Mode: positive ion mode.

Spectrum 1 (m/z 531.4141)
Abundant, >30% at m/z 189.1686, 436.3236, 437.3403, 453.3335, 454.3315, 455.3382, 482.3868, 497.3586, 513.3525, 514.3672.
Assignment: Tentative composition C32H55N2O4+. Another ion of the same compound would help confirm this. Estimated probability 0.62. Retention 10.5 min.
Peaks:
- 436.3236 C29H42NO2+ (C3H13NO2 lost)
- 453.3335 C30H45O3+ (C2H10N2O lost)
- 454.3315 C29H44NO3+ (C3H11NO lost)

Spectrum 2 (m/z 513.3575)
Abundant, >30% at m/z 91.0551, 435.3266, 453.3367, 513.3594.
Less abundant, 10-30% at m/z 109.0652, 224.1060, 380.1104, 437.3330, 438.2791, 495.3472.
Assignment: Tentative composition C32H49O5+. Estimated probability 0.81. Retention 10.7 min.
Peaks:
- 91.0551 C7H7+
- 109.0652 C7H9O+
- 435.3266 C30H43O2+ (C2H6O3 lost)
- 453.3367 C30H45O3+ (C2H4O2 lost)
- 495.3472 C32H47O4+ (H2O lost)
- 513.3594 precursor

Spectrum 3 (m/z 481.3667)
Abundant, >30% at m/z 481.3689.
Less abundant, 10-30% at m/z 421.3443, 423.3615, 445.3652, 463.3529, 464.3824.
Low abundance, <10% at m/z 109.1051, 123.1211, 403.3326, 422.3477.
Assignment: Composition C32H49O3+; not identified further. This scan alone may not settle the call. Retention 10.7 min.

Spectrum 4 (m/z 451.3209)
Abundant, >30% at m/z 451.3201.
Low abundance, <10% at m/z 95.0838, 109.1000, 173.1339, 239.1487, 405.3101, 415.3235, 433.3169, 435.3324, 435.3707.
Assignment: Tentative composition C30H43O3+. May be an in-source fragment. Retention 10.7 min.

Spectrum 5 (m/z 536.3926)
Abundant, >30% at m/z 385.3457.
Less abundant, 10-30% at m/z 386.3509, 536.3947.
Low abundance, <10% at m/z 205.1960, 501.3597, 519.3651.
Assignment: Tentative composition C31H54NO6+. This scan alone may not settle the call. Estimated probability 0.74. Retention 10.6 min.
Peaks:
- 205.1960 C15H25+
- 385.3457 C27H45O+
- 501.3597 C31H49O5+ (H2O + NH3 lost)
- 519.3651 C31H51O6+ (NH3 lost)
- 536.3947 precursor

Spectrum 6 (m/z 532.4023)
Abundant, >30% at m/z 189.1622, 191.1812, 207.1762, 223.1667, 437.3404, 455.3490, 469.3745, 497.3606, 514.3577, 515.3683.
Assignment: Tentative composition C32H54NO5+. This scan alone may not settle the call. Estimated probability 0.77. Retention 10.5 min.
Peaks:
- 207.1762 C14H23O+
- 223.1667 C14H23O2+
- 437.3404 C30H45O2+ (C2H9NO3 lost)
- 455.3490 C30H47O3+ (C2H7NO2 lost)
- 497.3606 C32H49O4+ (H2O + NH3 lost)
- 515.3683 C32H51O5+ (NH3 lost)

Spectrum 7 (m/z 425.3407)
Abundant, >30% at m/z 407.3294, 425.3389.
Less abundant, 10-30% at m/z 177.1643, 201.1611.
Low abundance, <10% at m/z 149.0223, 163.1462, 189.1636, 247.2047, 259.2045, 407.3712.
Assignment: Tentative composition C29H45O2+. Estimated probability 0.81. Retention 10.5 min.
Peaks:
- 201.1611 C15H21+
- 247.2047 C17H27O+
- 259.2045 C18H27O+
- 407.3294 C29H43O+ (H2O lost)
- 425.3389 precursor

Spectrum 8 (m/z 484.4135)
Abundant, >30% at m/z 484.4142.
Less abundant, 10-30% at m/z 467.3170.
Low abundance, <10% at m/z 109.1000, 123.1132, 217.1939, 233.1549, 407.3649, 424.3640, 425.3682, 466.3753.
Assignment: Tentative composition C32H54NO2+. This scan alone may not settle the call. Retention 10.6 min.

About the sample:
Organism or sample type: Euphorbia fiherenensis
Instrument: Maxis II q-TOF
Preparation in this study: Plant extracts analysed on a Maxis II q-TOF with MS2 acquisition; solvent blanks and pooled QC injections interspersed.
Data set: Various plant parts
Keywords: Euphorbia, LC-MS
